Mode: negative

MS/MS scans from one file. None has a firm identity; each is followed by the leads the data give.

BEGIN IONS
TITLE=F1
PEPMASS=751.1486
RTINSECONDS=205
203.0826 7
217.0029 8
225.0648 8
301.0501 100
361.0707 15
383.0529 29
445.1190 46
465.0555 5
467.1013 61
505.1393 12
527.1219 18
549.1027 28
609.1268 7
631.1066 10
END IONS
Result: Tentative formulas, best first: C23H37N4O20P2-, score 0.33.

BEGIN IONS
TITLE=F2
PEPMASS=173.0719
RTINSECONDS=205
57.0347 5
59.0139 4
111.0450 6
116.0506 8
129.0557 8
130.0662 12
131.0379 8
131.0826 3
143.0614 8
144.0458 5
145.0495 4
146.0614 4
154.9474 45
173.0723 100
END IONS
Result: Likely formula C10H10N2O ([M-H]-, ion C10H9N2O-).

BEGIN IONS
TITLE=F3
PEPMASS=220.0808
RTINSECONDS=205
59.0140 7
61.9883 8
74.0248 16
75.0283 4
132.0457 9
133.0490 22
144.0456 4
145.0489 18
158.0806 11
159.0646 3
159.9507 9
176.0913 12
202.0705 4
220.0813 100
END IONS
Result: Precursor loses H2O to 202.0705, CO2 to 176.0913, C2H5NO2 to 145.0489.

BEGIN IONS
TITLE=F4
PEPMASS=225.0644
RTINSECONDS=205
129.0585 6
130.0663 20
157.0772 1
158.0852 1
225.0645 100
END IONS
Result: Likely Tryptophan, NC(Cc1c[nH]c2ccccc12)C(=O)O (C11H12N2O2, [M+Na-2H]-). Likely class: Indoles and derivatives. This ion alone may not settle the call.
Peak assignments: 129.0585 = C9H7N-•; 130.0663 = C9H8N- (*Cc1c[nH]c2ccccc12); 157.0772 = C10H9N2- (*C(N)Cc1c[nH]c2ccccc12); 225.0645 = precursor

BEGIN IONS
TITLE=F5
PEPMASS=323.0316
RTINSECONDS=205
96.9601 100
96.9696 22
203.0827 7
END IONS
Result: Reads as inorganic or metal-containing ion.

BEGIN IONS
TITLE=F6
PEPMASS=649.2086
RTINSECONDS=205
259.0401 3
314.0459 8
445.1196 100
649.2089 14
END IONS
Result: Tentative formulas, best first: C26H37N2O17-, score 0.18.

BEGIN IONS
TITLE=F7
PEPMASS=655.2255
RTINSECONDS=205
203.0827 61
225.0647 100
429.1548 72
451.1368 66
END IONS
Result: Tentative formulas, best first: C31H35N4O12-, score 0.10.

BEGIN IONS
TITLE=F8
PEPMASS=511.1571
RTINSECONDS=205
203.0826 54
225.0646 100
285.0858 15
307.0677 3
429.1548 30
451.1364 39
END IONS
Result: Ion formula probably C24H21F6N4O2-.
Peak assignments: 203.0826 = C11H11N2O2-; 225.0646 = C11H8F3N2-; 285.0858 = C13H12F3N2O2-; 429.1548 = C22H20F3N4O2- loss of C2HF3; 451.1364 = C22H17F6N4- loss of C2H4O2

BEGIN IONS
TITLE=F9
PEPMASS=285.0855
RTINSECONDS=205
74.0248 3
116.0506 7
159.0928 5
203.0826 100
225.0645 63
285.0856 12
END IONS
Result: Tentative formulas, best first: C13H12F3N2O2-, score 0.18. Precursor loses C2H4O2 to 225.0645.

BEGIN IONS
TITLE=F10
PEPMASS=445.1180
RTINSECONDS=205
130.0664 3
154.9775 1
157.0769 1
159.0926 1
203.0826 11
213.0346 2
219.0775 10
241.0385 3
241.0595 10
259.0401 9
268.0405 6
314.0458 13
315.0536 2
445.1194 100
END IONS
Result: Tentative formulas, best first: C20H21N4O6S-, score 0.53. If right, neutral C20H22N4O6S, [M-H]-. Assuming C20H21N4O6S-: main product ions: 219.0775 C11H11N2O3-, 203.0826 C11H11N2O2-, 159.0926 C10H11N2-, 157.0769 C10H9N2-, 130.0664 C9H8N-.

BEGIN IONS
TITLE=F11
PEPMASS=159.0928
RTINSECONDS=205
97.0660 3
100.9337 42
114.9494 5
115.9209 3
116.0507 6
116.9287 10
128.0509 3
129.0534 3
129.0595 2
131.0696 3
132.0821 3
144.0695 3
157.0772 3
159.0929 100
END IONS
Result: Ion formula probably C10H11N2-.

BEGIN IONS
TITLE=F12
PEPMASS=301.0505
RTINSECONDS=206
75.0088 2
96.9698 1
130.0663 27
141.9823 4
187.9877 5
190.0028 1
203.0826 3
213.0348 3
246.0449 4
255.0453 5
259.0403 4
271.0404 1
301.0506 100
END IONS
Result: Tentative formulas, best first: C11H13N2O6S-, score 0.33. Precursor loses C2H2O to 259.0403, CH2O2 to 255.0453.

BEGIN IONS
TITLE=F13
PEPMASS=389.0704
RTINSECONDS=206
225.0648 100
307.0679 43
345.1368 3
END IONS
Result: Tentative formulas, best first: C9H18N4O11P-, score 0.08.

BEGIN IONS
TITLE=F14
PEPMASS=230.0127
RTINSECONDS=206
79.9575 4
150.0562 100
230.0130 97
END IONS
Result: Best structure, with high confidence: Paracetamol sulfate, CC(=O)Nc1ccc(OS(=O)(=O)O)cc1 (C8H9NO5S, [M-H]-).
Peak assignments: 150.0562 = C8H8NO2- (*Oc1ccc(NC(C)=O)cc1); 230.0130 = precursor
Structure candidates for C8H9NO5S [M-H]-, most likely first: Paracetamol sulfate, CC(=O)Nc1ccc(OS(=O)(=O)O)cc1: 0.96; not listed: 0.04

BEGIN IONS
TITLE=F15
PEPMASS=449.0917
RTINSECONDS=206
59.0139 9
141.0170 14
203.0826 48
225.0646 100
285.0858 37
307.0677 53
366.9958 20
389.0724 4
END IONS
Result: No confident match or formula.
